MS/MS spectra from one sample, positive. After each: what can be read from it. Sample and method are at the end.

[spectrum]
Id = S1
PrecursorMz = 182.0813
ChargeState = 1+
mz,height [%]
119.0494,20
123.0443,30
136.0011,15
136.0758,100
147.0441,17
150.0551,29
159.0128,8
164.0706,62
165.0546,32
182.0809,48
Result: [M+H]+ of C9H11NO3, probably Tyrosine, NC(Cc1ccc(O)cc1)C(=O)O. Retention 26 s.
Annotated peaks: m/z 182.0809 precursor; m/z 165.0546 C9H9O3+ (NH3 lost); m/z 164.0706 C9H10NO2+ (H2O lost); m/z 150.0551 C8H8NO2+ (CH4O lost); m/z 147.0441 C9H7O2+ (H2O + NH3 lost); m/z 136.0758 C8H10NO+ tyrosine immonium; m/z 123.0443 C7H7O2+ (C2H5NO lost); m/z 119.0494 C8H7O+ (CH5NO2 lost)
Ranked candidates for C9H11NO3 [M+H]+: 0.80 Tyrosine, NC(Cc1ccc(O)cc1)C(=O)O; 0.20 none of these

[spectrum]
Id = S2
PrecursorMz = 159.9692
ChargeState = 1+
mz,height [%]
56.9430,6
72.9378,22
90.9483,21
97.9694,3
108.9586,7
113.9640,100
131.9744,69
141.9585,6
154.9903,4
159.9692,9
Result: Reads as inorganic or metal-containing ion. Retention 13 s.

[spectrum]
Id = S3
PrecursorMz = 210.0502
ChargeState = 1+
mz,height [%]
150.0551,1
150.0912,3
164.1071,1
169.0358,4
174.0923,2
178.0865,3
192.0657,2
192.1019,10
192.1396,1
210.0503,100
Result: Reads as calcium adduct ion (CaC8H14N2S+). Retention 29 s.

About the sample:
Sample origin: Homo sapiens
Acquired on: Q Exactive
Study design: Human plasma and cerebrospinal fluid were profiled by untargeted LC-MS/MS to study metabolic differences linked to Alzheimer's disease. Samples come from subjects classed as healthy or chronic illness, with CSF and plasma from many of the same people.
Run details: clinical group: Alzheimer's disease or chronic illness; material: cerebrospinal fluid; extract: methanol-water (4:1); method: C18 reverse phase, positive mode, Q Exactive
Data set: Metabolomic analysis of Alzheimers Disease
Keywords: Alzheimer's, Plasma, CSF
Accession: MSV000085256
